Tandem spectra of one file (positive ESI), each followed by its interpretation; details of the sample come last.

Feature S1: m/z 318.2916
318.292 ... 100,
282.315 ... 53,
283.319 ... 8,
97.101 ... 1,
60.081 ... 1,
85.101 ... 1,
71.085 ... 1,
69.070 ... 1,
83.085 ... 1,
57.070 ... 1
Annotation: C19H41ClN+; most likely C19H40ClN as [M+H]+. No structure assigned. Likely class: Organonitrogen compounds. This scan alone may not settle the call. Eluted at 1028 s.
Annotated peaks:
- m/z 318.292 precursor
- m/z 282.315 C19H40N+

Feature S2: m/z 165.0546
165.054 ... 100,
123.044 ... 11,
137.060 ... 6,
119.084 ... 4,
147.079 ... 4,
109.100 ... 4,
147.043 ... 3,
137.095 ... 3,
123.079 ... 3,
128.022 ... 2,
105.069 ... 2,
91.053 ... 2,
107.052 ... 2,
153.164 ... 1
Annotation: Ion formula probably C9H9O3+. Eluted at 1512 s.

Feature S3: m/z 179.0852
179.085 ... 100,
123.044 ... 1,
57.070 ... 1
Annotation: Ion formula probably C14H11+. May be an in-source fragment. Eluted at 1110 s.

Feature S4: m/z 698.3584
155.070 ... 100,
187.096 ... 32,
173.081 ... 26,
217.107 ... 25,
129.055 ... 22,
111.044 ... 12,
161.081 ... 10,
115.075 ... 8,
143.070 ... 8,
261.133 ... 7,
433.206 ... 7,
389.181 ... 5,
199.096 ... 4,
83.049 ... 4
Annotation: C31H56NO16+; most likely C31H52O16 as [M+NH4]+. No structure assigned. Likely class: Carboxylic acids and derivatives. Eluted at 862 s.
Annotated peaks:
- m/z 433.206 C20H33O10+
- m/z 389.181 C18H29O9+
- m/z 261.133 C12H21O6+
- m/z 217.107 C10H17O5+
- m/z 187.096 C9H15O4+
- m/z 173.081 C8H13O4+
- m/z 161.081 C7H13O4+
- m/z 155.070 C8H11O3+
- m/z 143.070 C7H11O3+
- m/z 129.055 C6H9O3+
- m/z 115.075 C6H11O2+
- m/z 111.044 C6H7O2+

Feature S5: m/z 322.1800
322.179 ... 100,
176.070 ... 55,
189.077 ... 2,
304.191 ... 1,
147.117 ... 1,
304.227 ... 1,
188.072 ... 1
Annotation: Ion formula probably C21H24NO2+. Eluted at 678 s.
Annotated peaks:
- m/z 322.179 precursor
- m/z 176.070 C10H10NO2+

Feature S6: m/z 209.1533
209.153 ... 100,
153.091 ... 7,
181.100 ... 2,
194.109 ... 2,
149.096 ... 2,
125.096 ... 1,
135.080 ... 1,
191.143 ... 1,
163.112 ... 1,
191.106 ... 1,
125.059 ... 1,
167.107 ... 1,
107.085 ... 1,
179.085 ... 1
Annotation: C13H21O2+; most likely C13H20O2 as [M+H]+. No structure assigned. Eluted at 676 s.
Annotated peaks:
- m/z 209.153 precursor
- m/z 191.143 C13H19O+
- m/z 167.107 C10H15O2+
- m/z 163.112 C11H15O+
- m/z 153.091 C9H13O2+
- m/z 149.096 C10H13O+
- m/z 135.080 C9H11O+
- m/z 125.096 C8H13O+
- m/z 125.059 C7H9O2+
- m/z 107.085 C8H11+

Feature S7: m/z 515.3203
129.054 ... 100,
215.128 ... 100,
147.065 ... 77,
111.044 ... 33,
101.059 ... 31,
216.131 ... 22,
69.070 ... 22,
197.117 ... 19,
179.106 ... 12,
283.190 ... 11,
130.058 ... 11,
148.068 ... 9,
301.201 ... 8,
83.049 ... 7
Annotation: Ranked ion formulas (unconfirmed): C27H47O9+ (80% of fragment height). If right, neutral C27H46O9, [M+H]+. If C27H47O9+: fragments: 301.201 C16H29O5+, 283.190 C16H27O4+, 215.128 C11H19O4+, 197.117 C11H17O3+, 179.106 C11H15O2+, 147.065 C6H11O4+, 129.054 C6H9O3+, 111.044 C6H7O2+, 101.059 C5H9O2+, 83.049 C5H7O+, 69.070 C5H9+. Eluted at 1042 s.

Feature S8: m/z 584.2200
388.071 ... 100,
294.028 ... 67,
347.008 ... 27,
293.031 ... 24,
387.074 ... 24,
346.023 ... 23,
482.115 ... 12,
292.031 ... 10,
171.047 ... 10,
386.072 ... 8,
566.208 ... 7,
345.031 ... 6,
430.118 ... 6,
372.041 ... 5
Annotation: Not annotated. Eluted at 1021 s.

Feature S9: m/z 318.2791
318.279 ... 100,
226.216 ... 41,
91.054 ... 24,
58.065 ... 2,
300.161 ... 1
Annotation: C21H36NO+; most likely C21H36NO as [M]+. No structure assigned. Likely class: Benzene and substituted derivatives. Eluted at 648 s.
Candidates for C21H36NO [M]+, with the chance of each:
- CC(=O)CCCCCCCCCC[N+](C)(C)Cc1ccccc1 (in silico): 23%
- something else: 77%
Annotated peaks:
- m/z 318.279 precursor
- m/z 226.216 C14H28NO+
- m/z 91.054 C7H7+
- m/z 58.065 C3H8N+

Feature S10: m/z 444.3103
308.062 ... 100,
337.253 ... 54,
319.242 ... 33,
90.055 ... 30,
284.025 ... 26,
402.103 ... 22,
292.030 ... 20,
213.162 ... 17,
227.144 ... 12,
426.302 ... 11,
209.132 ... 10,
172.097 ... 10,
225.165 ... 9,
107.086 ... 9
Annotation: Ion formula probably C27H42NO4+. Eluted at 960 s.

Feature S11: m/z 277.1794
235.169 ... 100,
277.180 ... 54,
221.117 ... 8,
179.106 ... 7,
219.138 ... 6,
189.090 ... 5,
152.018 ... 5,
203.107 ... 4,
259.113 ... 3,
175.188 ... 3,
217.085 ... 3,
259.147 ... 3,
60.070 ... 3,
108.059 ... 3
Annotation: C17H25O3+; most likely C17H24O3 as [M+H]+. No structure assigned. Eluted at 1516 s.
Candidates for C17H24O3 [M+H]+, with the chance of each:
- (3,6-ditert-butyl-2-formylphenyl) acetate, CC(=O)Oc1c(C(C)(C)C)ccc(C(C)(C)C)c1C=O: 9%
- (2,6-ditert-butyl-4-formylphenyl) acetate, CC(=O)Oc1c(C(C)(C)C)cc(C=O)cc1C(C)(C)C: 4%
- CC(=O)OC=C1C=C(C(C)(C)C)C(=O)C(C(C)(C)C)=C1: 3%
- something else: 84%
Annotated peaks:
- m/z 277.180 precursor
- m/z 235.169 C15H23O2+
- m/z 221.117 C13H17O3+
- m/z 219.138 C14H19O2+
- m/z 203.107 C13H15O2+
- m/z 189.090 C12H13O2+
- m/z 179.106 C11H15O2+

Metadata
Source given for the study: environmental samples
Acquired on: Q Exactive
Preparation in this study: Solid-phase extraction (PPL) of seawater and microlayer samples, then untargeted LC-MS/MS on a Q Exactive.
Extract: solid-phase extraction (PPL)
Setting: seaspray mesocosm
Material: dissolved organic matter
Study: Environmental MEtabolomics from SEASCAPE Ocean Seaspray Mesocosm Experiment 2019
